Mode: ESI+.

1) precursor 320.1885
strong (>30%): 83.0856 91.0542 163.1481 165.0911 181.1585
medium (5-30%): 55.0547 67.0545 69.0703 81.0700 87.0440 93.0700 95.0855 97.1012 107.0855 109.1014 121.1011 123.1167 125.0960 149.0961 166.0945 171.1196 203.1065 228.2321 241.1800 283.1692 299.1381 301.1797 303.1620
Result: Neutral losses: NH3 to 303.1620. Formula candidates: C15H30NO4S+, score 0.86. Top candidate: [M+H]+ of C15H29NO4S. Assuming C15H30NO4S+: fragment formulas: 303.1620 C15H27O4S+, 241.1800 C14H25O3+, 228.2321 C14H30NO+, 181.1585 C12H21O+, 171.1196 C10H19S+, 165.0911 C10H13O2+, 163.1481 C12H19+, 149.0961 C10H13O+, 125.0960 C8H13O+, 123.1167 C9H15+, 121.1011 C9H13+, 109.1014 C8H13+, 107.0855 C8H11+, 97.1012 C7H13+, 95.0855 C7H11+, 93.0700 C7H9+, 91.0542 C7H7+, 87.0440 C4H7O2+, 83.0856 C6H11+, 81.0700 C6H9+, 69.0703 C5H9+, 67.0545 C5H7+, 55.0547 C4H7+. RT = 4.8 min

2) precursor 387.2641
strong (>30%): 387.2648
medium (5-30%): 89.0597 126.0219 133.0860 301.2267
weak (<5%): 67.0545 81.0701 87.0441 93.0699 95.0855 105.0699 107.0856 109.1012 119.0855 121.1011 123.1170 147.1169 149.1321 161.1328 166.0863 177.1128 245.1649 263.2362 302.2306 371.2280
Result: Fragments with one fitting formula: 161.1328 C12H17+, 149.1321 C11H17+, 147.1169 C11H15+, 123.1170 C9H15+, 121.1011 C9H13+, 119.0855 C9H11+, 109.1012 C8H13+, 107.0856 C8H11+, 105.0699 C8H9+, 95.0855 C7H11+, 93.0699 C7H9+, 89.0597 C4H9O2+, 87.0441 C4H7O2+, 81.0701 C6H9+, 67.0545 C5H7+. Possible markers: 89.0597 (polyethylene glycol unit). RT = 4.8 min

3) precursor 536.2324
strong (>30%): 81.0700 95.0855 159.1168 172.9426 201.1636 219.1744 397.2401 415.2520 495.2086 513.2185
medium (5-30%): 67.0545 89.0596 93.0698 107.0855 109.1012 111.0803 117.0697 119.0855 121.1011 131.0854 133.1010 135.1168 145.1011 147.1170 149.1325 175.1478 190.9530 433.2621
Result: Fragments with one fitting formula: 159.1168 C12H15+, 149.1325 C11H17+, 147.1170 C11H15+, 145.1011 C11H13+, 135.1168 C10H15+, 131.0854 C10H11+, 121.1011 C9H13+, 119.0855 C9H11+, 117.0697 C9H9+, 111.0803 C7H11O+, 109.1012 C8H13+, 107.0855 C8H11+, 95.0855 C7H11+, 93.0698 C7H9+, 89.0596 C4H9O2+, 81.0700 C6H9+, 67.0545 C5H7+. Possible markers: 89.0596 (polyethylene glycol unit). RT = 5.0 min

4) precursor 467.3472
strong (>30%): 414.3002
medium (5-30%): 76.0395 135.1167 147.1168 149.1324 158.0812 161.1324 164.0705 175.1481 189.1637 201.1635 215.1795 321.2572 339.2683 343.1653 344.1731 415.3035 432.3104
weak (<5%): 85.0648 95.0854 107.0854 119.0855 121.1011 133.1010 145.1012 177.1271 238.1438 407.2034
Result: [M+NH4]+ of C26H43NO5; probably Glycoursodeoxycholic acid, CC(CCC(=O)NCC(=O)O)C1CCC2C3C(O)CC4CC(O)CCC4(C)C3CCC12C or a near isomer. RT = 5.0 min.
Peak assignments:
432.3104 C26H42NO4+ loss of H2O + NH3
414.3002 C26H40NO3+ loss of 2 H2O + NH3
339.2683 C24H35O+ loss of C2H12N2O4
321.2572 C24H33+ loss of C2H14N2O5
215.1795 C16H23+
201.1635 C15H21+
189.1637 C14H21+
175.1481 C13H19+
164.0705 C9H10NO2+
161.1324 C12H17+
158.0812 C7H12NO3+
149.1324 C11H17+
147.1168 C11H15+
135.1167 C10H15+
121.1011 C9H13+
119.0855 C9H11+
107.0854 C8H11+
76.0395 C2H6NO2+

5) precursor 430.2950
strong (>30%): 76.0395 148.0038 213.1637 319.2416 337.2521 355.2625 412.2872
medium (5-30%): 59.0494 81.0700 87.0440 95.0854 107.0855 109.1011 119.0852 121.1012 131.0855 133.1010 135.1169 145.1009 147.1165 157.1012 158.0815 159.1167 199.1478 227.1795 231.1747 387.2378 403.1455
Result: Neutral losses: C2H5NO2 to 355.2625. Fragments with one fitting formula: 159.1167 C12H15+, 158.0815 C7H12NO3+, 157.1012 C12H13+, 147.1165 C11H15+, 145.1009 C11H13+, 135.1169 C10H15+, 131.0855 C10H11+, 121.1012 C9H13+, 119.0852 C9H11+, 109.1011 C8H13+, 107.0855 C8H11+, 95.0854 C7H11+, 87.0440 C4H7O2+, 81.0700 C6H9+, 76.0395 C2H6NO2+, 59.0494 C3H7O+. RT = 5.1 min

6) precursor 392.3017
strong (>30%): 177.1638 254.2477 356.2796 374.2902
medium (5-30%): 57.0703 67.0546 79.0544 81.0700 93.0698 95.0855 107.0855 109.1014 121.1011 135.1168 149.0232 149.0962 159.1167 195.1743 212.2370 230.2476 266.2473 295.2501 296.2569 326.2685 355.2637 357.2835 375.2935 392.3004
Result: Ion C20H42NO6+, likely [M+H]+ of C20H41NO6; structure open. RT = 5.2 min.
Peak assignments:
392.3004 precursor
374.2902 C20H40NO5+ loss of H2O
356.2796 C20H38NO4+ loss of 2 H2O
326.2685 C19H36NO3+ loss of CH6O3
266.2473 C17H32NO+ loss of C3H10O5
254.2477 C16H32NO+ loss of C4H10O5
230.2476 C14H32NO+ loss of C6H10O5
212.2370 C14H30N+ loss of C6H12O6
195.1743 C13H23O+ loss of C7H19NO5
177.1638 C13H21+
159.1167 C12H15+
149.0962 C10H13O+
135.1168 C10H15+
121.1011 C9H13+
109.1014 C8H13+
107.0855 C8H11+
95.0855 C7H11+
93.0698 C7H9+
81.0700 C6H9+
79.0544 C6H7+
67.0546 C5H7+
57.0703 C4H9+

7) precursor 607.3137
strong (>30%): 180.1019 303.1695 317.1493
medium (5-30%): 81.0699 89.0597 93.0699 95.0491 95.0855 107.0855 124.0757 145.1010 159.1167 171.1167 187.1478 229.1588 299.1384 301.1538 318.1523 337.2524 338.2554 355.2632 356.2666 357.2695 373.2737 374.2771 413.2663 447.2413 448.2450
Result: Ion formula probably C28H48NO13+. What was isolated is the M+1 isotope of that ion. RT = 5.3 min

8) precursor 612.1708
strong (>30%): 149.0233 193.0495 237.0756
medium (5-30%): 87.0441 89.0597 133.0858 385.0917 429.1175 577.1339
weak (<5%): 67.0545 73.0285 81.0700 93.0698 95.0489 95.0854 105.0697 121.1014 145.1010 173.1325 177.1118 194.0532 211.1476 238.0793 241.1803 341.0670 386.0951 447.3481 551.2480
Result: [M+NH4]+ of C30H26O13; a weak lead is O=C(O)c1ccc(C(=O)OCCOC(=O)c2ccc(C(=O)OCCOC(=O)c3ccc(C(=O)OCCO)cc3)cc2)cc1 or something close to it. RT = 5.4 min.
Peak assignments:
577.1339 C30H25O12+ loss of H2O + NH3
429.1175 C22H21O9+ loss of C8H9NO4
385.0917 C20H17O8+
237.0756 C12H13O5+
193.0495 C10H9O4+
149.0233 C8H5O3+
89.0597 C4H9O2+
87.0441 C4H7O2+
Structure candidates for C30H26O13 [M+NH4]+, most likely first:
O=C(O)c1ccc(C(=O)OCCOC(=O)c2ccc(C(=O)OCCOC(=O)c3ccc(C(=O)OCCO)cc3)cc2)cc1, p=0.26
not listed, p=0.74

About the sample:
Source: Homo sapiens
Acquired on: Q Exactive
Study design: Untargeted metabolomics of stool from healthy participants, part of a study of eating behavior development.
This injection: extract: ethanol-water (9:1); material: stool; method: C18 RP-UHPLC, Q Exactive, positive mode; clinical group: healthy
Data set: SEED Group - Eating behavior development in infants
Tags: Metabolomics
